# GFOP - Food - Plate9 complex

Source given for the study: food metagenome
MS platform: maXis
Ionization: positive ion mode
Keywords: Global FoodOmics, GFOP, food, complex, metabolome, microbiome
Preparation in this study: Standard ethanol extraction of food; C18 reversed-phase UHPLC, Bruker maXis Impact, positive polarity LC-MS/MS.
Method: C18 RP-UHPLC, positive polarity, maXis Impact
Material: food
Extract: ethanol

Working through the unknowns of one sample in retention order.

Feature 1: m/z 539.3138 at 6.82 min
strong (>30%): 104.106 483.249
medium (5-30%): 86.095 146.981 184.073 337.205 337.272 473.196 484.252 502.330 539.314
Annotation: Mass differences fit C4H8 to 483.249. Low-mass fragments fit 104.106 C5H14NO+, 86.095 C5H12N+. Formula: undetermined. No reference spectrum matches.

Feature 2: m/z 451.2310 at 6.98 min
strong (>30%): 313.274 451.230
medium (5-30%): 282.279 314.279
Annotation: Composition C22H36NaO8+; not identified further. Another ion of the same compound would help confirm this.

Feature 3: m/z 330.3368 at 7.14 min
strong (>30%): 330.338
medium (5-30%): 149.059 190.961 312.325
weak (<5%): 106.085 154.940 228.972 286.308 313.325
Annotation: Mass differences fit H2O to 312.325. Low-mass fragments fit 106.085 C4H12NO2+. Formula: undetermined. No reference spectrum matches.

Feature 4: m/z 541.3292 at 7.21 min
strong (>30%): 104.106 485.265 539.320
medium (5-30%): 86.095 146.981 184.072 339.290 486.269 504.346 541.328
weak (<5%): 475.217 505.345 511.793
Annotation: Mass differences fit C4H8 to 485.265. Low-mass fragments fit 104.106 C5H14NO+, 86.095 C5H12N+. Formula: undetermined. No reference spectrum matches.

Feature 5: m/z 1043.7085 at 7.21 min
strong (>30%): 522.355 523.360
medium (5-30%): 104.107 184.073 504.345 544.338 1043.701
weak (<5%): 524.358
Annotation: Fragment formulas: 184.073 C5H15NO4P+, 104.107 C5H14NO+. Composition C52H105N2O14P2+; not identified further. Some main peaks are unassigned, so the spectrum may be mixed.

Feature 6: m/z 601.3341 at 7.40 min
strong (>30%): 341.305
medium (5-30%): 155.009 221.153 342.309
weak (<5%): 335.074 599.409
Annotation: Peaks explained: 341.305 C21H41O3+, 221.153 C14H21O2+, 155.009 C3H8O5P+. Probably LPI 18:0, C27H53O12P, as [M+H]+. Confidence 0.76.

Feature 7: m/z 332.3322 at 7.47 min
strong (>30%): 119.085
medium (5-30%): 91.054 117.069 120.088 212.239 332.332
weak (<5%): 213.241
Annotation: Likely Benzyl-dimethyl-tetradecylammonium, CCCCCCCCCCCCCC[N+](C)(C)Cc1ccccc1 or a close isomer (C23H42N, [M]+). This scan alone may not settle the call. Confidence 0.83.
Structure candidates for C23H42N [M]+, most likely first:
  Benzyl-dimethyl-tetradecylammonium, CCCCCCCCCCCCCC[N+](C)(C)Cc1ccccc1 (83%)
  not listed (17%)

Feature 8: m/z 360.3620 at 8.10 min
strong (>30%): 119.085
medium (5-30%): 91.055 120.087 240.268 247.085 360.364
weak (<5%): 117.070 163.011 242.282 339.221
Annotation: Composition C25H46N+; not identified further. This scan alone may not settle the call. Confidence 0.97.

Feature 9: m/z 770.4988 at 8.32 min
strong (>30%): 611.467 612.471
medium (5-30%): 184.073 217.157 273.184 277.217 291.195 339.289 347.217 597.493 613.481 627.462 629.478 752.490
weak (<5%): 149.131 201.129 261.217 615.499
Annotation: Mass differences fit C2H8NO4P to 629.478. Tentative composition C41H73NO10P+. Confidence 0.68.

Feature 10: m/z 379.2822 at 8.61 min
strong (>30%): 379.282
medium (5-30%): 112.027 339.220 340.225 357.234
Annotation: Composition C21H40NaO4+; not identified further. Another ion of the same compound would help confirm this.

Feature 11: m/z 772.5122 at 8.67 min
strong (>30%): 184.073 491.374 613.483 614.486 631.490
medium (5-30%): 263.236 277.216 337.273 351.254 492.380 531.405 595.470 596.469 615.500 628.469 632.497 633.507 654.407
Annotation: Mass differences fit C2H8NO4P to 631.490. Fragments: 631.490 C39H67O6+, 613.483 C39H65O5+, 531.405 C33H55O5+, 184.073 C5H15NO4P+. Tentative composition C41H75NO10P+. Confidence 0.60.

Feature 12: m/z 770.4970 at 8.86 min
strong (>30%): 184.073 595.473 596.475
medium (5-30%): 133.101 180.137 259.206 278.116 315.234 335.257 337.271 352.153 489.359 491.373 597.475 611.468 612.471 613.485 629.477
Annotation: Main product ions: 629.477 C39H65O6+, 352.153 C21H22NO4+, 337.271 C21H37O3+, 184.073 C5H15NO4P+. Tentative composition C41H73NO10P+.

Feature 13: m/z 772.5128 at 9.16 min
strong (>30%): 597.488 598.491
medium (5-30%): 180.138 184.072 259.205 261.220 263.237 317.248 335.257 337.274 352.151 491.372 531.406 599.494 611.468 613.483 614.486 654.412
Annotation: Fragment formulas: 613.483 C39H65O5+, 597.488 C39H65O4+, 337.274 C21H37O3+, 184.072 C5H15NO4P+. Probably PS 35:3, C41H74NO10P, as [M+H]+. Confidence 0.85.

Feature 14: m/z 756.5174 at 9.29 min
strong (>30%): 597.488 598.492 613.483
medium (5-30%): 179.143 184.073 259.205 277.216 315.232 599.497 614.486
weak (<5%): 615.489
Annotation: Assigned ions: 613.483 C39H65O5+, 597.488 C39H65O4+. Tentative composition C41H75NO9P+. Confidence 0.65.

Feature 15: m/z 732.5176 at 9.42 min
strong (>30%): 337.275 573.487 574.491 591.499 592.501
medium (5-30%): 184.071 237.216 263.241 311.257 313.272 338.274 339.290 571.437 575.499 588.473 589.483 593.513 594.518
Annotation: Assigned ions: 593.513 C37H69O5+, 588.473 C33H67NO5P+, 573.487 C37H65O4+. Tentative composition C39H75NO9P+. Likely class: Glycerophospholipids. Confidence 0.80.

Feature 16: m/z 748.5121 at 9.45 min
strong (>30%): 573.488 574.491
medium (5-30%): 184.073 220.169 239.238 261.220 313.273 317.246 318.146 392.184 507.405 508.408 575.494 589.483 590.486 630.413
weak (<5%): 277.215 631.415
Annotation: C39H75NO10P+; most likely C39H74NO10P as [M+H]+. No structure assigned. Confidence 0.80.

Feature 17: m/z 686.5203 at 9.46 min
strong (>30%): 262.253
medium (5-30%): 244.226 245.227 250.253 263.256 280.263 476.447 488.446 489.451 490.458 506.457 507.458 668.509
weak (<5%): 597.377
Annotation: Mass differences fit C6H12O6 to 506.457. Fragments: 668.509 C38H70NO8+, 506.457 C32H60NO3+, 488.446 C32H58NO2+, 280.263 C18H34NO+, 262.253 C18H32N+, 250.253 C17H32N+. Tentatively the lipid HexCer 32:2;O3 (C38H71NO9, [M+H]+). Confidence 0.62.

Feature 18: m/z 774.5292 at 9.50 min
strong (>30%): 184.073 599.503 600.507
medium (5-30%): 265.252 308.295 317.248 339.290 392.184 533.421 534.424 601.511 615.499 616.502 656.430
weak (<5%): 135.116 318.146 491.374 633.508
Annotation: Fragments: 615.499 C39H67O5+, 599.503 C39H67O4+, 533.421 C33H57O5+, 184.073 C5H15NO4P+. C41H77NO10P+; most likely C41H76NO10P as [M+H]+. No structure assigned. Confidence 0.82.

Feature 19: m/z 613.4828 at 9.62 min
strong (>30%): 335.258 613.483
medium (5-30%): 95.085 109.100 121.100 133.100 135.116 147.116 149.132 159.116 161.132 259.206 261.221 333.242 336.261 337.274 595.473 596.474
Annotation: Peaks explained: 261.221 C18H29O+, 259.206 C18H27O+, 147.116 C11H15+, 135.116 C10H15+, 121.100 C9H13+, 109.100 C8H13+. Composition C39H65O5+; not identified further. Likely class: Glycerolipids. Confidence 1.00.

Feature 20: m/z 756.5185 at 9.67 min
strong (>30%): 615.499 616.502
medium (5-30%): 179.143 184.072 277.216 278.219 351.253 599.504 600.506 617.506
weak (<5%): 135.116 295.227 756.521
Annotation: Mass differences fit C2H8NO4P to 615.499. Peaks explained: 277.216 C18H29O2+, 179.143 C12H19O+. Tentative composition C41H75NO9P+. Confidence 0.89.

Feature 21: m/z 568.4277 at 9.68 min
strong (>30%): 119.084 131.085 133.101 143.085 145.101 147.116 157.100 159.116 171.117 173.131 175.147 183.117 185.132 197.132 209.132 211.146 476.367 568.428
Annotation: Low-mass fragments fit 159.116 C12H15+, 157.100 C12H13+, 145.101 C11H13+, 133.101 C10H13+, 119.084 C9H11+. Ranked ion formulas (unconfirmed): C36H59NO2P+ (score 0.09, explains 95%). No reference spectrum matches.

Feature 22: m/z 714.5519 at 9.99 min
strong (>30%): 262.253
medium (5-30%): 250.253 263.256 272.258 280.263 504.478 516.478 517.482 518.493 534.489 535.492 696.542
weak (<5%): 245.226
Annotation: Mass differences fit C6H12O6 to 534.489. Main product ions: 534.489 C34H64NO3+, 280.263 C18H34NO+, 262.253 C18H32N+, 250.253 C17H32N+. Tentatively the lipid HexCer 34:2;O3 (C40H75NO9, [M+H]+). Confidence 0.53.

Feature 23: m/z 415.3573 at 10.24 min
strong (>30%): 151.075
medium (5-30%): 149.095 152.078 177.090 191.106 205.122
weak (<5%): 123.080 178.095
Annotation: Fragment formulas: 177.090 C11H13O2+, 151.075 C9H11O2+. Tentative composition C28H47O2+. Likely class: Prenol lipids. Confidence 0.87.
Structure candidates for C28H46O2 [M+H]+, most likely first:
  CC(C)=CCCC(C)CCCC(C)CCCC1(C)CCc2cc(O)c(C)c(C)c2O1 (22%)
  CC(C)=CCCC(C)CCCC(C)CCCC1(C)CCc2c(C)c(O)cc(C)c2O1 (13%)
  not listed (65%)

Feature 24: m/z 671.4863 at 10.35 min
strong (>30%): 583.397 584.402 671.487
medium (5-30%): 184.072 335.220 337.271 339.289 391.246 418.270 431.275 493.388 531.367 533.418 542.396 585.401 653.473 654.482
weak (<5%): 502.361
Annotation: Mass differences fit H2O to 653.473. Fragment formulas: 653.473 C39H66NaO6+, 583.397 C34H56NaO6+, 531.367 C32H51O6+, 493.388 C30H53O5+, 391.246 C23H35O5+, 335.220 C20H31O4+. Tentative composition C39H68NaO7+.

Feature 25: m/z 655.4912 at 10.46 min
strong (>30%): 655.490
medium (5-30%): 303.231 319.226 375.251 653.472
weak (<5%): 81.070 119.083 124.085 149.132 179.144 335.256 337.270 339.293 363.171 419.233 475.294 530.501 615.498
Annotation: Low-mass fragments fit 149.132 C11H17+, 81.070 C6H9+. Ranked ion formulas (unconfirmed): C39H68NaO6+ (score 0.13, explains 73%). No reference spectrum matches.
